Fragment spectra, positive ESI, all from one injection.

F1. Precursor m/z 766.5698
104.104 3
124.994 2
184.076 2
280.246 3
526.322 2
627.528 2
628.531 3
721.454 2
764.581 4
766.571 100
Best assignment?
Ion formula probably C44H81NO7P+. Retention 18.9 min.

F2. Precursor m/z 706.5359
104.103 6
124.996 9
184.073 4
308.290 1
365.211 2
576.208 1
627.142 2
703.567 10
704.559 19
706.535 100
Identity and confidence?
Ion formula probably C38H77NO8P+. Retention 21.9 min.

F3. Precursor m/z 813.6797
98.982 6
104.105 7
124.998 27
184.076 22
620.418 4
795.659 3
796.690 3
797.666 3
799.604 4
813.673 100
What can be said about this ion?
Likely the lipid SM 42:2;O2 (C47H93N2O6P, [M+H]+). Retention 23.5 min.
Peak assignments: 104.105 C5H14NO+ | 184.076 C12H10NO+ | 813.673 C47H94N2O6P+ (precursor)

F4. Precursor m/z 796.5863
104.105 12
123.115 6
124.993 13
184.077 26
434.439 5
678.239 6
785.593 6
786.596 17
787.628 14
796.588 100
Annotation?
Ion formula probably C45H83NO8P+. Retention 21.6 min.

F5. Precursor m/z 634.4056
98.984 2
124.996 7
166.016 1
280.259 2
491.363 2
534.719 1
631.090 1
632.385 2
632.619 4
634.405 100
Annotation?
Ion formula probably C32H61NO9P+. This scan alone may not settle the call. Retention 22.4 min.

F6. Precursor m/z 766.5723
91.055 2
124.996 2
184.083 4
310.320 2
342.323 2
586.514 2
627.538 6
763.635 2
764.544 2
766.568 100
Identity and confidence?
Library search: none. No confident formula. Precursor loses C6H12O6 to 586.514. By mass alone: 91.055 C7H7+. Retention 19.4 min.

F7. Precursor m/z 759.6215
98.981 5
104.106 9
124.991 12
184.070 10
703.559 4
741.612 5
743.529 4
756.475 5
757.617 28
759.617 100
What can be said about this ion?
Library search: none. No confident formula. Precursor loses H2O to 741.612, C4H8 to 703.559. By mass alone: 104.106 C5H14NO+. Retention 22.5 min.

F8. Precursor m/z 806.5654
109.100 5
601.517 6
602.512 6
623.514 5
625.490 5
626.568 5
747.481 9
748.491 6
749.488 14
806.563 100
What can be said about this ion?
Ion formula probably C44H82NNaO8P+. Retention 22.1 min.
Peak assignments: 748.491 C40H72NNaO8P+ loss of C4H10 | 806.563 C44H82NNaO8P+ (precursor)

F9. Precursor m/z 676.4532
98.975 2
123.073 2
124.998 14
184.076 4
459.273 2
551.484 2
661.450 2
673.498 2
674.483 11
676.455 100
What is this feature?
Ion formula probably C35H67NO9P+. Retention 21.9 min.

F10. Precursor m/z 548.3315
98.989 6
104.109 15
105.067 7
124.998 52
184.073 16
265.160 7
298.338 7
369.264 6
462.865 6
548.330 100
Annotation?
Ion formula probably C27H51NO8P+. Retention 23.3 min.

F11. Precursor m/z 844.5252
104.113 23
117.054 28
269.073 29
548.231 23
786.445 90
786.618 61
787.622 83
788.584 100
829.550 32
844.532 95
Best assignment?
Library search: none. No confident formula. By mass alone: 117.054 C5H9O3+. Retention 20.4 min.

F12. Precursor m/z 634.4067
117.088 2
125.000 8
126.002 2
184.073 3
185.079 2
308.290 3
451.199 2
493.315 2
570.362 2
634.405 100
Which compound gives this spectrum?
Tentatively the lipid PS 26:0 (C32H62NO10P, [M+H-H2O]+). Retention 22.3 min.

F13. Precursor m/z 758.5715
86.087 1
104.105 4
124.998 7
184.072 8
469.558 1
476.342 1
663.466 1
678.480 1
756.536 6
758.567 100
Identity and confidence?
Likely the lipid PC 34:2 (C42H80NO8P, [M+H]+). Retention 21.1 min.
Peak assignments: 104.105 C5H14NO+ | 124.998 C2H6O4P+ | 184.072 C5H15NO4P+ | 663.466 C39H68O6P+ loss of C3H13NO2 | 678.480 C39H69NO6P+ loss of C3H12O2 | 758.567 C42H81NO8P+ (precursor)

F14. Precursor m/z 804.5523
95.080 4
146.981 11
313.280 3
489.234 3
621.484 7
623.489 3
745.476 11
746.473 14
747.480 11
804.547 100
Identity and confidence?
Ion formula probably C44H80NNaO8P+. Likely class: Glycerophospholipids. Retention 22.2 min.
Peak assignments: 146.981 C2H5NaO4P+ | 489.234 C25H39NaO6P+ | 745.476 C41H71NaO8P+ loss of C3H9N | 746.473 C40H70NNaO8P+ loss of C4H10 | 804.547 C44H80NNaO8P+ (precursor)

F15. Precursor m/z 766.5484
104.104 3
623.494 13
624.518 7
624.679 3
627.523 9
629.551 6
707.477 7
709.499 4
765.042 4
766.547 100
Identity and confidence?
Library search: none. No confident formula. Precursor loses C3H9N to 707.477. Retention 20.6 min.

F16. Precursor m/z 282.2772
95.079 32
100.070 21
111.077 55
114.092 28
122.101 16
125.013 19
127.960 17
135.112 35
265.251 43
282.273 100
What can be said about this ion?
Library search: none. No confident formula. Precursor loses NH3 to 265.251. By mass alone: 114.092 C6H12NO+. Retention 19.0 min.

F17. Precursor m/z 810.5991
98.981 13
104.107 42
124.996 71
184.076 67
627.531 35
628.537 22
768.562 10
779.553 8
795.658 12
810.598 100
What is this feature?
Ion formula probably C46H85NO8P+. Likely class: Glycerophospholipids. Retention 22.8 min.
Peak assignments: 104.107 C5H14NO+ | 184.076 C12H10NO+ | 627.531 C41H71O4+ loss of C5H14NO4P | 779.553 C45H80O8P+ loss of CH5N | 810.598 C46H85NO8P+ (precursor)

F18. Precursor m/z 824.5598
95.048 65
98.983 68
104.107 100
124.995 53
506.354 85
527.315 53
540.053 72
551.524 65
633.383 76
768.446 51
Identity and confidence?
Tentatively the lipid PC 36:2 (C44H84NO8P, [M+K]+). This ion alone may not settle the call. Retention 19.9 min.
Peak assignments: 95.048 C6H7O+ | 104.107 C5H14NO+ | 527.315 C28H48O7P+ | 633.383 C31H63KO8P+ loss of C13H21N

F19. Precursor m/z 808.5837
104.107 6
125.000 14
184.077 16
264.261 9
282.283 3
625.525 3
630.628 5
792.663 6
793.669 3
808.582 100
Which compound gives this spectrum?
Likely the lipid PC 38:5 (C46H82NO8P, [M+H]+). Retention 23.8 min.
Peak assignments: 104.107 C5H14NO+ | 125.000 C2H6O4P+ | 184.077 C12H10NO+ | 808.582 C46H83NO8P+ (precursor)

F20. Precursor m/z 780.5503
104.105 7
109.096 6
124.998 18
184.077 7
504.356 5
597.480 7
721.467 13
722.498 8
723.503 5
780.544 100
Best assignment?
Composition C42H80NNaO8P+; not identified further. This ion alone may not settle the call. Retention 18.7 min.

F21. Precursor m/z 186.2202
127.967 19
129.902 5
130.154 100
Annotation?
Ion formula probably C12H28N+. Much of the strong signal is not assigned to this ion. Retention 21.2 min.

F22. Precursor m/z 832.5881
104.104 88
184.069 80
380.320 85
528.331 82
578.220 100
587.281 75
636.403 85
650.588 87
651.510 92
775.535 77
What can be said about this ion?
Ion formula probably C46H84NNaO8P+. This ion alone may not settle the call. Retention 22.0 min.

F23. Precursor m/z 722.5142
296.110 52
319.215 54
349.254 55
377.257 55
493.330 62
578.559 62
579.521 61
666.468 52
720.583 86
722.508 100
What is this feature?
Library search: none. No confident formula. Retention 23.5 min.

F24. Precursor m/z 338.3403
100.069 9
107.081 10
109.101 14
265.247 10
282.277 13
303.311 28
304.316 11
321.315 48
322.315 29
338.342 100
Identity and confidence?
Ion formula probably C22H44NO+. Retention 22.8 min.

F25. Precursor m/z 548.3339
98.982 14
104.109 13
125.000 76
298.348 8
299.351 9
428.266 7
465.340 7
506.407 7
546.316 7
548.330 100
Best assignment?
Ion formula probably C27H51NO8P+. Retention 23.4 min.
Peak assignments: 125.000 C2H6O4P+ | 298.348 C20H44N+ | 548.330 C27H51NO8P+ (precursor)

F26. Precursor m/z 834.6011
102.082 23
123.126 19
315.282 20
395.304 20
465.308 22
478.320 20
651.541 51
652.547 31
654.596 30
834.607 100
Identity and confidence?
Ion formula probably C48H85NO8P+. This scan alone may not settle the call. Retention 20.9 min.

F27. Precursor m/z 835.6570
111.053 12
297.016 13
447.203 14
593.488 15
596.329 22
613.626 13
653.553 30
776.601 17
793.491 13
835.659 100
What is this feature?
Ion formula probably C47H93N2NaO6P+. This ion alone may not settle the call. Retention 23.4 min.

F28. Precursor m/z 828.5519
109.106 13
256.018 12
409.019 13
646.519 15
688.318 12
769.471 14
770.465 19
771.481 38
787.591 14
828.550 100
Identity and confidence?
Ion formula probably C46H80NNaO8P+. This ion alone may not settle the call. Retention 20.2 min.

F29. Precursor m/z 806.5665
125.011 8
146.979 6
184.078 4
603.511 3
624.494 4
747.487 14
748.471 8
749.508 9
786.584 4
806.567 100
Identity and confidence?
Tentatively the lipid PC 38:6 (C46H80NO8P, [M+H]+). Retention 22.0 min.
Peak assignments: 747.487 C43H72O8P+ loss of C3H9N | 749.508 C43H74O8P+ loss of C3H7N | 806.567 C46H81NO8P+ (precursor)

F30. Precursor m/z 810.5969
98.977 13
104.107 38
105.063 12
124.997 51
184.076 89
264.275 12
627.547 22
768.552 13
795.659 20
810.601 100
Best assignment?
C46H85NO8P+; most likely C46H84NO8P as [M+H]+. No structure assigned. Likely class: Glycerophospholipids. Retention 22.9 min.
Peak assignments: 104.107 C5H14NO+ | 184.076 C12H10NO+ | 768.552 C43H79NO8P+ loss of C3H6 | 810.601 C46H85NO8P+ (precursor)

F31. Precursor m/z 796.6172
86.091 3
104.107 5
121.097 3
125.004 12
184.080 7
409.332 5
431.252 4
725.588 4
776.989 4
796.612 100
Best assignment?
Ion formula probably C46H87NO7P+. Retention 22.8 min.

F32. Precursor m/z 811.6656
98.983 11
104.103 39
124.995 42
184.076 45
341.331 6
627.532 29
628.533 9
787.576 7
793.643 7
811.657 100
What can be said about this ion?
C47H92N2O6P+; most likely C47H91N2O6P as [M+H]+. No structure assigned. Retention 21.2 min.

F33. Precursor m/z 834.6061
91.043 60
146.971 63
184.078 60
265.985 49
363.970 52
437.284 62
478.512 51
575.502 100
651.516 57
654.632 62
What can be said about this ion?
Ion formula probably C48H85NO8P+. This scan alone may not settle the call. Retention 21.0 min.

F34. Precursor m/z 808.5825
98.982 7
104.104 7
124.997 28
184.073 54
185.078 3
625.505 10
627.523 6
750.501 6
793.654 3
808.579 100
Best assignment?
Composition C44H84NNaO8P+; not identified further. Likely class: Glycerophospholipids. This ion alone may not settle the call. Retention 20.1 min.
Peak assignments: 750.501 C40H74NNaO8P+ loss of C4H10 | 808.579 C44H84NNaO8P+ (precursor)

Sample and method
Sample origin: Homo sapiens
MS platform: micrOTOF-Q II
Extract: acetonitrile-methanol (1:1)
Clinical group: COVID-19 (SARS-CoV-2), hospitalized
Method: reverse phase C18, ESI positive, micrOTOF-Q II
Material: blood
Project: Randomized clinical trial for the treatment of moderate to severe cases of the disease caused by the new coronavirus-2019 with chloroquine and placebo versus chloroquine and colchicine
Repository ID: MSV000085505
